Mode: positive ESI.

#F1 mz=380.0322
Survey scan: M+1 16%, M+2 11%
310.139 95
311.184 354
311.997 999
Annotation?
Reads as inorganic or metal-containing ion. A better scan would help confirm this. Estimated probability 0.78. Observed at 2356 s. CE 35.

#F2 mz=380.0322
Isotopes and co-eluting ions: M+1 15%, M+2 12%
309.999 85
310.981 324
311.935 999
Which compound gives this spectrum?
Reads as inorganic or metal-containing ion. A better scan would help confirm this. Estimated probability 0.78. Observed at 2358 s. CE 35.

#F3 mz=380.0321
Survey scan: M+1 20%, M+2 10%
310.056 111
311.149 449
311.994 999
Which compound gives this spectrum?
Reads as inorganic or metal-containing ion. A better scan would help confirm this. Estimated probability 0.78. Observed at 2360 s. CE 35.

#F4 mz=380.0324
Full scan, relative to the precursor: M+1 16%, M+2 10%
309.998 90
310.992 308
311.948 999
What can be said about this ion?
Reads as inorganic or metal-containing ion. A better scan would help confirm this. Estimated probability 0.78. Observed at 2362 s. CE 35.

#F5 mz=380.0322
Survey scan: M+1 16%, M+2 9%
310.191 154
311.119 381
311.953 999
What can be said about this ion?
Reads as inorganic or metal-containing ion. A better scan would help confirm this. Estimated probability 0.78. Observed at 2364 s. CE 35.

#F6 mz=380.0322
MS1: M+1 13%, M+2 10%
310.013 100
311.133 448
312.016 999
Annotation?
Reads as inorganic or metal-containing ion. A better scan would help confirm this. Estimated probability 0.78. Observed at 2365 s. CE 35.

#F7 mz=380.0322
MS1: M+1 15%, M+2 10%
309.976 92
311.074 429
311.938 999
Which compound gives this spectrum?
Reads as inorganic or metal-containing ion. A better scan would help confirm this. Estimated probability 0.78. Observed at 2368 s. CE 35.

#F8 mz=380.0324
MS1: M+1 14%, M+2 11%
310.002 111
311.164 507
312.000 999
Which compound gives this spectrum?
Reads as inorganic or metal-containing ion. A better scan would help confirm this. Estimated probability 0.78. Observed at 2369 s. CE 35.

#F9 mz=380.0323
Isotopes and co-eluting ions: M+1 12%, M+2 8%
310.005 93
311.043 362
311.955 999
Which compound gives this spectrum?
Reads as inorganic or metal-containing ion. A better scan would help confirm this. Estimated probability 0.78. Observed at 2371 s. CE 35.

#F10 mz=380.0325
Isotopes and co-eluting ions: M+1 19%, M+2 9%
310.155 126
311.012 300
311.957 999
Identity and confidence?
Reads as inorganic or metal-containing ion. A better scan would help confirm this. Estimated probability 0.78. Observed at 2373 s. CE 35.

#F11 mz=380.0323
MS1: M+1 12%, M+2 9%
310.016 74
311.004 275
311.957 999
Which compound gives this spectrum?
Reads as inorganic or metal-containing ion. Estimated probability 0.80. Observed at 2375 s. CE 35.

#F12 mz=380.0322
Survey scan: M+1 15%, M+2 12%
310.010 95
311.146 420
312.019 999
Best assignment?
Reads as inorganic or metal-containing ion. A better scan would help confirm this. Estimated probability 0.78. Observed at 2376 s. CE 35.

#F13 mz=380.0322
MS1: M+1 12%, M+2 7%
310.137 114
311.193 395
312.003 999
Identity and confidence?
Reads as inorganic or metal-containing ion. A better scan would help confirm this. Estimated probability 0.78. Observed at 2378 s. CE 35.

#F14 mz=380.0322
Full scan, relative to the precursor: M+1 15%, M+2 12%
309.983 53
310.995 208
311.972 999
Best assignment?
Reads as inorganic or metal-containing ion. A better scan would help confirm this. Estimated probability 0.78. Observed at 2380 s. CE 35.

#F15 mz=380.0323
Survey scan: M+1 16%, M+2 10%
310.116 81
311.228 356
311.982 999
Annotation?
Reads as inorganic or metal-containing ion. A better scan would help confirm this. Estimated probability 0.78. Observed at 2382 s. CE 35.

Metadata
Source given for the study: Spinacia oleracea
MS platform: LTQ-FT (Thermo Fisher Scientific)
This injection: tissue: leaf; cultivar: Nihon; organism: Spinacia oleracea
